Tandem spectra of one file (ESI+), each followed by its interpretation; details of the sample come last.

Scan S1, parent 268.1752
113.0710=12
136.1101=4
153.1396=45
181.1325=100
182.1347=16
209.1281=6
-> Ranked ion formulas (unconfirmed): C12H22N5O2+ 0.36. Fragments with one fitting formula: 153.1396 C9H17N2+. It comes off at 199 s.

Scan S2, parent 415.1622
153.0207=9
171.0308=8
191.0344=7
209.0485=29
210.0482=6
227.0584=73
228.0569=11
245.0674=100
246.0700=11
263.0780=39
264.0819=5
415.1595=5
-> Tentatively Noscapine, COc1ccc2c(c1OC)C(=O)OC2C1c2c(cc3c(c2OC)OCO3)CCN1C or a related isomer (C22H23NO7, [M+H]+). The selected precursor is its M+1 isotope peak. It comes off at 265 s.

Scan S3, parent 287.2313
127.1122=24 C8H15O+ (piece *C(=O)CCCCCCC)
184.1687=100 C11H22NO+ (piece *CCCNC(=O)CCCCCCC)
185.1725=13
-> Likely carboxymethyl-dimethyl-[3-(octanoylamino)propyl]azanium, CCCCCCCC(=O)NCCC[N+](C)(C)CC(=O)[O-] (C15H30N2O3, [M+H]+). It comes off at 273 s.
Structure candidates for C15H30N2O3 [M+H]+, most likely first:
0.82 carboxymethyl-dimethyl-[3-(octanoylamino)propyl]azanium, CCCCCCCC(=O)NCCC[N+](C)(C)CC(=O)[O-]
0.18 none of these

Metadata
Species named by the depositors: Homo sapiens
MS platform: maXis
Material: child mattress dust
Health: no asthma
Project: Mattress Dust
